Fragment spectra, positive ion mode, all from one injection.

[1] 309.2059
# very strong (> 50 %)
193.1227 [C12H17O2+],165.0907 [C10H13O2+]
# strong (20–50 %)
194.1248,179.1059
# medium (5–20 %)
123.0427,105.0332 [C7H5O+],119.0872,181.1245,149.0611,263.2014 [C17H27O2+ (loss of CH2O2)],125.0944,95.0867,151.1122 [C10H15O+],151.0752 [C9H11O2+],107.0844,121.0998
# weak (≤ 5 %)
291.1982,99.0447 [C5H7O2+],215.0214,197.0153,245.1889,98.9854
Tentative composition C18H29O4+. Another ion of the same compound would help confirm this. It comes off at 386 s.

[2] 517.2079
# very strong (> 50 %)
149.0600 [C9H9O2+]
# medium (5–20 %)
150.0631,105.0335 [C7H5O+],193.0847
# weak (≤ 5 %)
113.0591
Tentative composition C27H33O10+. Class: Benzene and substituted derivatives. It comes off at 387 s.

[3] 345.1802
# very strong (> 50 %)
345.1806 [precursor],105.0339 [C7H5O+],163.0760 [C10H11O2+]
# strong (20–50 %)
289.1180 [C11H23NaO5P+ (loss of C4H8)]
# medium (5–20 %)
233.0567,215.0455 [C7H13NaO4P+],106.0372,164.0761
# weak (≤ 5 %)
290.1230,158.9801,149.0578,216.0239,109.1012
Likely formula C15H31O5P ([M+Na]+, ion C15H31NaO5P+). Class: Organic phosphonic acids and derivatives. A better scan would help confirm this. It comes off at 388 s.
Ranked candidates for C15H31O5P [M+Na]+: butyl 3-dibutoxyphosphorylpropanoate, CCCCOC(=O)CCP(=O)(OCCCC)OCCCC (0.33); butyl 2-dibutoxyphosphorylpropanoate, CCCCOC(=O)C(C)P(=O)(OCCCC)OCCCC (0.05); not listed (0.62)

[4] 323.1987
# very strong (> 50 %)
137.0000 [C3H6O4P+]
# medium (5–20 %)
155.0101 [C3H8O5P+],109.0043 [C2H6O3P+]
# weak (≤ 5 %)
211.0737,138.0045
Likely butyl 3-dibutoxyphosphorylpropanoate, CCCCOC(=O)CCP(=O)(OCCCC)OCCCC (C15H31O5P, [M+H]+). Class: Organic phosphonic acids and derivatives. It comes off at 389 s.
Ranked candidates for C15H31O5P [M+H]+: butyl 3-dibutoxyphosphorylpropanoate, CCCCOC(=O)CCP(=O)(OCCCC)OCCCC (0.72); not listed (0.28)

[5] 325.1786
# very strong (> 50 %)
156.9899 [C2H6O6P+],138.9794 [C2H4O5P+]
# strong (20–50 %)
98.9850 [H4O4P+]
# medium (5–20 %)
136.9999 [C3H6O4P+],110.9837 [CH4O4P+],215.0224,213.0503,157.9947
# weak (≤ 5 %)
105.0360,179.0046,160.9919,155.0103,105.0706,197.0049,109.0025
Likely formula C14H29O6P ([M+H]+, ion C14H30O6P+). It comes off at 392 s.
Ranked candidates for C14H29O6P [M+H]+: CCCCOC(=O)COP(=O)(OCCCC)OCCCC (in silico) (0.10); not listed (0.90)

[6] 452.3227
# very strong (> 50 %)
155.0708 [C8H11O3+]
# strong (20–50 %)
163.1330 [C8H19O3+],145.1225 [C8H17O2+],89.0604 [C4H9O2+],317.1967,157.0869 [C8H13O3+]
# medium (5–20 %)
217.1068 [C10H17O5+],173.0814 [C8H13O4+],101.0971 [C6H13O+],156.0739,111.0446 [C6H7O2+],105.0328 [C7H5O+],255.1588,295.0746,261.1318,149.0586,318.1997,107.0722
# weak (≤ 5 %)
273.1682,331.1494,215.0233,311.0461
Tentatively Bis[2-(2-butoxyethoxy)ethyl] hexandioate, CCCCOCCOCCOC(=O)CCCCC(=O)OCCOCCOCCCC (C22H42O8, [M+NH4]+). It comes off at 400 s.
Ranked candidates for C22H42O8 [M+NH4]+: Bis[2-(2-butoxyethoxy)ethyl] hexandioate, CCCCOCCOCCOC(=O)CCCCC(=O)OCCOCCOCCCC (0.67); bis[2-[2-(2-methylpropoxy)ethoxy]ethyl] hexanedioate, CC(C)COCCOCCOC(=O)CCCCC(=O)OCCOCCOCC(C)C (0.05); not listed (0.28)

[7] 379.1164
# very strong (> 50 %)
163.0759 [C10H11O2+],105.0337 [C7H5O+]
# medium (5–20 %)
337.2031,164.0786,335.1893
Likely formula C20H20O6 ([M+Na]+, ion C20H20NaO6+). A better scan would help confirm this. It comes off at 401 s.

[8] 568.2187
# very strong (> 50 %)
149.0600 [C9H9O2+]
# medium (5–20 %)
105.0338 [C7H5O+],193.0855 [C11H13O3+],150.0626,163.0735,227.1764,233.0804 [C13H13O4+],365.1356
# weak (≤ 5 %)
565.3362,565.2973,340.2652,199.1807,385.1292,381.0998,565.2375,215.0106
Likely formula C30H30O10 ([M+NH4]+, ion C30H34NO10+). Class: Benzene and substituted derivatives. A better scan would help confirm this. It comes off at 404 s.
Ranked candidates for C30H30O10 [M+NH4]+: O=C(OCCOCCOC(=O)c1ccccc1C(=O)OCCOCCOC(=O)c1ccccc1)c1ccccc1 (in silico) (0.14); O=C(OCCOCCOC(=O)c1ccc(C(=O)OCCOCCOC(=O)c2ccccc2)cc1)c1ccccc1 (in silico) (0.05); not listed (0.81)

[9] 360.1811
# very strong (> 50 %)
163.0758 [C10H11O2+],105.0340 [C7H5O+]
# medium (5–20 %)
215.0232,164.0791,197.0125,106.0376
# weak (≤ 5 %)
179.0025
Tentatively Di(propylene glycol) dibenzoate, CC(COCC(C)OC(=O)c1ccccc1)OC(=O)c1ccccc1 (C20H22O5, [M+NH4]+). Class: Benzene and substituted derivatives. It comes off at 405 s.
Ranked candidates for C20H22O5 [M+NH4]+: Di(propylene glycol) dibenzoate, CC(COCC(C)OC(=O)c1ccccc1)OC(=O)c1ccccc1 (0.62); 2-(2-benzoyloxypropoxy)propyl benzoate, CC(COC(=O)c1ccccc1)OCC(C)OC(=O)c1ccccc1 (0.14); 2-(1-benzoyloxypropan-2-yloxy)propyl benzoate, CC(COC(=O)c1ccccc1)OC(C)COC(=O)c1ccccc1 (0.06); 3-(3-benzoyloxypropoxy)propyl benzoate, O=C(OCCCOCCCOC(=O)c1ccccc1)c1ccccc1 (0.04); not listed (0.14)

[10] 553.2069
# very strong (> 50 %)
553.2066 [precursor]
# strong (20–50 %)
333.0951 [C15H18NaO7+]
# medium (5–20 %)
431.1675 [C21H28NaO8+],432.1727,163.0760 [C10H11O2+],106.0492
# weak (≤ 5 %)
334.0984,105.0337 [C7H5O+],388.3087,149.0606 [C9H9O2+],243.0977,362.1237,233.0779 [C11H14NaO4+],335.1028,365.1307,551.3563,521.1487,503.1375,227.1288,290.2097,370.2992,134.1037
Likely formula C28H34O10 ([M+Na]+, ion C28H34NaO10+). It comes off at 409 s.
Ranked candidates for C28H34O10 [M+Na]+: bis[2-(2-benzoyloxyethoxy)ethyl] hexanedioate, O=C(CCCCC(=O)OCCOCCOC(=O)c1ccccc1)OCCOCCOC(=O)c1ccccc1 (0.07); O=C(CCC(=O)OCCOCCOC(=O)c1ccccc1)OCCCOCCCOC(=O)c1ccccc1 (in silico) (0.04); not listed (0.89)

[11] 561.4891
# very strong (> 50 %)
561.4890 [precursor]
# medium (5–20 %)
559.3842,543.4790 [C36H63O3+ (loss of H2O)],449.3644 [C28H49O4+],307.2643 [C20H35O2+],419.3896 [C28H51O2+],544.4802,433.4062 [C29H53O2+],293.2509,95.0861 [C7H11+],81.0710,109.1016 [C8H13+],321.2766,405.3736 [C27H49O2+],463.3796 [C29H51O4+ (loss of C7H14)]
# weak (≤ 5 %)
121.1005 [C9H13+],209.1545 [C13H21O2+],123.1159,163.0753 [C10H11O2+],431.3871 [C29H51O2+],308.2653,525.4671 [C36H61O2+ (loss of 2 H2O)]
The ion is C36H65O4+. Class: Fatty Acyls. It comes off at 410 s.

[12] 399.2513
# very strong (> 50 %)
163.0756 [C10H11O2+],105.0338 [C7H5O+]
# weak (≤ 5 %)
199.0743 [C6H16O5P+],135.1181,106.0388
Tentatively Tri(butoxyethyl)phosphate, CCCCOCCOP(=O)(OCCOCCCC)OCCOCCCC (C18H39O7P, [M+H]+). Class: Organic phosphoric acids and derivatives. A better scan would help confirm this. It comes off at 411 s.
Ranked candidates for C18H39O7P [M+H]+: Tri(butoxyethyl)phosphate, CCCCOCCOP(=O)(OCCOCCCC)OCCOCCCC (0.75); tris[1-(2-methylpropoxy)ethyl] phosphate, CC(C)COC(C)OP(=O)(OC(C)OCC(C)C)OC(C)OCC(C)C (0.03); tris[2-(2-methylpropoxy)ethyl] phosphate, CC(C)COCCOP(=O)(OCCOCC(C)C)OCCOCC(C)C (0.03); not listed (0.19)

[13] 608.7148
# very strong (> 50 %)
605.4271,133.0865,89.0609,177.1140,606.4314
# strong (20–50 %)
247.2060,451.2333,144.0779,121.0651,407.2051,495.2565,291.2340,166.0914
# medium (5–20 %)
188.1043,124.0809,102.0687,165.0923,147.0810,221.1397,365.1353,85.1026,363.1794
Small ions: 133.0865 C6H13O3+, 121.0651 C8H9O+. It comes off at 414 s.

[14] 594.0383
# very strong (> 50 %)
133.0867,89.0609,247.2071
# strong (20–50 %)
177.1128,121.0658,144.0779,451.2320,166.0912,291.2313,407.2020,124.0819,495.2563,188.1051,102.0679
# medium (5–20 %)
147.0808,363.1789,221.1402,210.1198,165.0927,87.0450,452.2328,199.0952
Small ions: 133.0867 C6H13O3+, 121.0658 C8H9O+, 87.0450 C4H7O2+. It comes off at 414 s.

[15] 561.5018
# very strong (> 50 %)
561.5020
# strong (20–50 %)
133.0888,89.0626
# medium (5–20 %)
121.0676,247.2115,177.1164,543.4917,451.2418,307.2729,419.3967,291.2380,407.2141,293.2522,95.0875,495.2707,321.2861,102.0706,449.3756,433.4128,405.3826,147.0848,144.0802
Precursor loses H2O to 543.4917. Small ions: 144.0802 C10H10N+. It comes off at 415 s.

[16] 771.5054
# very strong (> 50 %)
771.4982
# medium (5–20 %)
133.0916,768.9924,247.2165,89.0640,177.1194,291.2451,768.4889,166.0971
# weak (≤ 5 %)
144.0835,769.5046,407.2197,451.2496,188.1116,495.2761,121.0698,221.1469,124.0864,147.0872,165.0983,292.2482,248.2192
Small ions: 166.0971 C8H12N3O+, 124.0864 C6H10N3+. It comes off at 417 s.

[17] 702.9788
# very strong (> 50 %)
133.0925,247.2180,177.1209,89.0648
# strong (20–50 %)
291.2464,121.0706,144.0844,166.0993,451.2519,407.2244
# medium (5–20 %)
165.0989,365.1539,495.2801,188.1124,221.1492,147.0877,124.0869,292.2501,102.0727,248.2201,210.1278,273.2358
Small ions: 124.0869 C6H10N3+. It comes off at 418 s.

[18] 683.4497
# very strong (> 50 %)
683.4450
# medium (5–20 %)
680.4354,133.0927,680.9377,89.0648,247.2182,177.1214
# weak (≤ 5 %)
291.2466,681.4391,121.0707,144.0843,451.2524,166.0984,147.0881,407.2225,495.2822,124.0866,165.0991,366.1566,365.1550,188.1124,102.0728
Small ions: 124.0866 C6H10N3+. It comes off at 419 s.

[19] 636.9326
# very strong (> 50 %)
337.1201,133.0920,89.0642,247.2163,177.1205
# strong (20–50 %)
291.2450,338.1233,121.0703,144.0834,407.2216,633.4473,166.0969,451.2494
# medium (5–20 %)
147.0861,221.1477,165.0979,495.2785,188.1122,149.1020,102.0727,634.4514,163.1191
Small ions: 166.0969 C8H12N3O+. It comes off at 422 s.

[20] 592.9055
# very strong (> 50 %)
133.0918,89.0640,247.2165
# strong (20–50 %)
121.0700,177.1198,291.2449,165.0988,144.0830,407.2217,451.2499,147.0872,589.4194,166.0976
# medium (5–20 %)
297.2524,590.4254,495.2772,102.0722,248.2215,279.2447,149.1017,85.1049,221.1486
Small ions: 166.0976 C8H12N3O+. It comes off at 422 s.

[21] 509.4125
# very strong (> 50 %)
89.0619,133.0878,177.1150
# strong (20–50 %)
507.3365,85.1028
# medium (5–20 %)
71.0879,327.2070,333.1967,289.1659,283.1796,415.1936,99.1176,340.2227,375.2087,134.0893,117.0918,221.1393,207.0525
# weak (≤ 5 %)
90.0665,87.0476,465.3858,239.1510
Small ions: 117.0918 C6H13O2+, 99.1176 C7H15+. It comes off at 439 s.

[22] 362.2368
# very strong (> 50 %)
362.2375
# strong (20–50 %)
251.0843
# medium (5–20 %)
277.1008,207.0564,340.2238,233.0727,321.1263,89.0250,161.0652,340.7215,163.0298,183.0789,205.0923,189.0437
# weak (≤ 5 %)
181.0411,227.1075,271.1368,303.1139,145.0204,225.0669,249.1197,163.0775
Unassigned. It comes off at 446 s.

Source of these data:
Species: Homo sapiens
Instrument: maXis
Preparation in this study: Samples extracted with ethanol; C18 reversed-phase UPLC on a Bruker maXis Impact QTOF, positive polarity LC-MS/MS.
This injection: method: C18 RP-UPLC maXis Impact positive mode; clinical group: healthy late preterm infant; material: oral cavity swab
